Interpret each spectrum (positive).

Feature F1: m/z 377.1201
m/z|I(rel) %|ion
57.034|3|C3H5O+
81.034|3|C5H5O+
93.070|3|C7H9+
111.081|5|C7H11O+
121.065|16|C8H9O+
137.060|14|C8H9O2+
138.063|4|
151.039|12|C8H7O3+
152.043|4|
153.091|10|C9H13O2+
161.060|3|C10H9O2+
163.076|4|C10H11O2+
165.055|4|C9H9O3+
167.070|5|C9H11O3+
171.102|4|C9H15O3+
181.050|3|C9H9O4+ (loss of C8H13NaO4)
181.086|8|C10H13O3+ (loss of C7H9NaO5)
204.074|3|
209.079|5|C9H14NaO4+ (loss of C8H8O4)
219.102|5|C13H15O3+ (loss of C4H7NaO5)
256.118|3|
377.121|100|precursor
Annotation: Best ion formula, uncertain: C17H22NaO8+. Another ion of the same compound would help confirm this. Confidence 0.56. Elutes at 2.4 min.

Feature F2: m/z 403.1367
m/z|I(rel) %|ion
121.065|5|C8H9O+
131.049|4|C9H7O+
137.060|5|C8H9O2+
165.055|3|C9H9O3+
167.071|8|C9H11O3+
181.050|3|
191.032|2|
206.055|65|C9H11NaO4+•
207.061|9|
219.064|3|C10H12NaO4+ (loss of C9H12O4)
403.137|100|precursor
Annotation: Tentatively COc1cc(C(O)C(CO)Oc2c(OC)cc(CO)cc2OC)ccc1O or a related isomer (C19H24O8, [M+Na]+). Class: Dibenzylbutane lignans. Confidence 0.52. Elutes at 2.4 min.
Chance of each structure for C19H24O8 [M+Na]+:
COc1cc(C(O)C(CO)Oc2c(OC)cc(CO)cc2OC)ccc1O: 0.39
something else: 0.61

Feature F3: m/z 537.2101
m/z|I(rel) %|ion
81.034|10|C5H5O+
85.029|9|C4H5O2+
131.049|17|C9H7O+
137.060|100|C8H9O2+
138.063|8|
151.039|38|C8H7O3+
151.075|10|C9H11O2+
161.060|18|C10H9O2+
163.075|10|C10H11O2+
165.055|16|C9H9O3+
167.071|9|C9H11O3+
175.076|11|C11H11O2+
177.055|10|C10H9O3+
179.070|9|C10H11O3+
187.075|9|C12H11O2+
189.091|10|C12H13O2+
203.070|15|C12H11O3+
205.087|10|C12H13O3+
209.154|10|C13H21O2+
299.063|10|
347.128|12|C22H19O4+ (loss of C8H14O5)
365.139|11|C22H21O5+ (loss of C8H12O4)
Annotation: Likely formula C30H32O9 ([M+H]+, ion C30H33O9+). Confidence 0.72. Elutes at 2.4 min.

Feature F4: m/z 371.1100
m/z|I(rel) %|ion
85.029|13|C4H5O2+
121.065|21|C8H9O+
133.101|16|C10H13+
137.060|71|C8H9O2+
149.060|13|C9H9O2+
151.039|12|C8H7O3+
159.081|12|C11H11O+
161.060|13|C10H9O2+
165.055|16|C9H9O3+
167.071|53|C9H11O3+
187.076|21|C12H11O2+ (loss of C6H9NaO5)
193.086|27|C11H13O3+ (loss of C7H7NaO4)
217.086|59|C13H13O3+ (loss of C5H7NaO4)
247.097|22|C14H15O4+ (loss of C4H5NaO3)
261.091|14|
293.117|11|
300.099|20|
309.112|16|
321.113|14|
326.115|15|
353.139|31|
371.110|100|precursor
Annotation: Likely formula C18H20O7 ([M+Na]+, ion C18H20NaO7+). Confidence 0.76. Elutes at 2.4 min.

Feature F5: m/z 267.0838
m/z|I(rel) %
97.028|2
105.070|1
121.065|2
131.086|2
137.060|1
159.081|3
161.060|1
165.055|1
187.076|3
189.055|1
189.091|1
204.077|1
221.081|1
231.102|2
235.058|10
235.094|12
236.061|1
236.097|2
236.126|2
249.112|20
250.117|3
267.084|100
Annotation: Best ion formula, uncertain: C11H16NaO6+. Elutes at 2.4 min.

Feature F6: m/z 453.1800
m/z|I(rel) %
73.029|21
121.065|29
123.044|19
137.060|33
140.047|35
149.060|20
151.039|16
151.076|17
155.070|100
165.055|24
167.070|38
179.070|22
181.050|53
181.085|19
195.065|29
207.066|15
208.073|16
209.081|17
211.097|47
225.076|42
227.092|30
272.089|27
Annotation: Fragments with one fitting formula: 73.029 C3H5O2+. Candidate ion formulas, none certain: C19H33O10S+, score 0.36. Elutes at 2.4 min.

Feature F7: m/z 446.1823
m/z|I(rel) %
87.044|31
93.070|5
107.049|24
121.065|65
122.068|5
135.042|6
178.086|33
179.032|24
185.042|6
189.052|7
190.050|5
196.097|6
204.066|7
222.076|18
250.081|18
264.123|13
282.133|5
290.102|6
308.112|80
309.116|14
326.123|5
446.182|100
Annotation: Fragments with one fitting formula: 93.070 C7H9+, 87.044 C4H7O2+. Elutes at 2.4 min.

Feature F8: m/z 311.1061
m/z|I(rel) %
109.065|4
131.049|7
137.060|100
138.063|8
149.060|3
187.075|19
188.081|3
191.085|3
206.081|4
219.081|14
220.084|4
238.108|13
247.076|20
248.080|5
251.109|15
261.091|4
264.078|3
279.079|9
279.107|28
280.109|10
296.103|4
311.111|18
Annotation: Probably not a sample metabolite as such: calcium adduct ion, CaC16H19N2O2+. Confidence 0.56. Elutes at 2.4 min.

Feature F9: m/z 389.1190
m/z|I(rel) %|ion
107.049|8|C7H7O+
121.065|23|C8H9O+
131.049|66|C9H7O+
137.060|91|C8H9O2+
151.039|13|C8H7O3+
161.060|13|C10H9O2+
163.076|24|C10H11O2+
167.070|40|C9H11O3+
187.075|14|C12H11O2+
192.039|100|C8H9NaO4+•
193.042|9|
205.086|11|C12H13O3+ (loss of C6H9NaO5)
208.097|11|
217.086|49|C13H13O3+ (loss of C5H9NaO5)
234.085|10|
247.097|12|C14H15O4+ (loss of C4H7NaO4)
261.091|9|
293.117|10|C17H18NaO3+ (loss of CH4O5)
321.112|11|
353.139|11|
371.149|12|
389.121|73|precursor
Annotation: Likely formula C18H22O8 ([M+Na]+, ion C18H22NaO8+). This scan alone may not settle the call. Confidence 0.77. Elutes at 2.4 min.
Chance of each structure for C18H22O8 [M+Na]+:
COc1cc(C(O)C(CO)Oc2c(OC)cc(O)cc2OC)ccc1O: 0.11
something else: 0.89

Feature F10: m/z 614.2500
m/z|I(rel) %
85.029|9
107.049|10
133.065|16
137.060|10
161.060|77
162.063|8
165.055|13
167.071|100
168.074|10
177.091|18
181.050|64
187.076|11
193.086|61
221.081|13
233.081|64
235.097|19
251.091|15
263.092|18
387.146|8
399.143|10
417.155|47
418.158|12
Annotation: Fragments with one fitting formula: 85.029 C4H5O2+. Elutes at 2.5 min.

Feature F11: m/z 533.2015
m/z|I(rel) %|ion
85.029|4|
107.049|7|C7H7O+
129.070|4|
133.065|3|
159.080|3|
161.060|11|C10H9O2+
167.070|100|C9H11O3+
168.074|9|
175.075|21|C11H11O2+
187.076|29|C12H11O2+
188.079|3|
191.070|10|C11H11O3+
199.075|7|C13H11O2+
249.091|4|
281.117|9|C18H17O3+
289.086|4|
309.112|12|C19H17O4+
310.116|3|
321.112|7|C20H17O4+
341.139|20|C20H21O5+ (loss of C7H12O6)
342.142|5|
353.139|7|C21H21O5+ (loss of C6H12O6)
Annotation: Tentatively COc1cc(C2Oc3c(OC)cc(C=CCO)cc3C2COC2OC(CO)C(O)C(O)C2O)cc(OC)c1O or a related isomer (C27H34O12, [M+H-H2O]+). Class: 2-arylbenzofuran flavonoids. Confidence 0.51. Elutes at 2.5 min.

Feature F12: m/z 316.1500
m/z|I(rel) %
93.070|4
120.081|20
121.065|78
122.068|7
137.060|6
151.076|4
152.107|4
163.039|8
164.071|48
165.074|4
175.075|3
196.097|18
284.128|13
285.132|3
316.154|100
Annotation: Candidate ion formulas, none certain: C13H22N3O6+, score 0.85. The first would be C13H21N3O6 as [M+H]+. Under C13H22N3O6+: main product ions: 196.097 C10H14NO3+, 164.071 C9H10NO2+, 163.039 C9H7O3+, 152.107 C9H14NO+, 151.076 C9H11O2+, 137.060 C8H9O2+, 121.065 C8H9O+, 120.081 C8H10N+, 93.070 C7H9+. Elutes at 2.5 min.

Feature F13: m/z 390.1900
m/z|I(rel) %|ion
121.065|7|C8H9O+
137.060|7|C8H9O2+
149.023|12|C8H5O3+
151.039|100|C8H7O3+
167.034|4|C8H7O4+
181.050|23|C9H9O4+
206.081|3|
238.108|5|C12H16NO4+ (loss of C9H12O2)
358.165|5|C20H24NO5+ (loss of CH4O)
390.191|19|precursor
Annotation: Best ion formula, uncertain: C21H28NO6+. Confidence 0.75. Elutes at 2.6 min.

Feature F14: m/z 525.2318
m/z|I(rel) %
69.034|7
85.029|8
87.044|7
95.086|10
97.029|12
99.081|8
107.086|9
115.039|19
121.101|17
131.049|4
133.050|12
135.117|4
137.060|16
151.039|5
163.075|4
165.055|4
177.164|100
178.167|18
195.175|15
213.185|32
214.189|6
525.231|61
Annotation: Fragments with one fitting formula: 121.101 C9H13+, 115.039 C5H7O3+, 107.086 C8H11+, 95.086 C7H11+, 87.044 C4H7O2+, 85.029 C4H5O2+, 69.034 C4H5O+. Candidate ion formulas, none certain: C26H37O11+, score 0.43. Elutes at 2.6 min.

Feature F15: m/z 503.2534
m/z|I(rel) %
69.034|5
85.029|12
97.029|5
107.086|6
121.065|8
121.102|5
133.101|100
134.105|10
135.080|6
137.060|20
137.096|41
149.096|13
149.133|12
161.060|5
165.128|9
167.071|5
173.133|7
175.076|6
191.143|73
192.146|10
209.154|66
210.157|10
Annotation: Fragments with one fitting formula: 173.133 C13H17+, 149.133 C11H17+, 133.101 C10H13+, 121.102 C9H13+, 107.086 C8H11+, 85.029 C4H5O2+. Candidate ion formulas, none certain: C30H35N2O5+, score 0.13. Elutes at 2.6 min.

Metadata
Mass spectrometer: Q Exactive
Study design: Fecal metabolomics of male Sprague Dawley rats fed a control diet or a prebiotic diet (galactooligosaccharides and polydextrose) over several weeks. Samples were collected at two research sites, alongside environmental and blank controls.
Sample: material: bedding; run type: medium control
Study: ONR RatStudy
Accession: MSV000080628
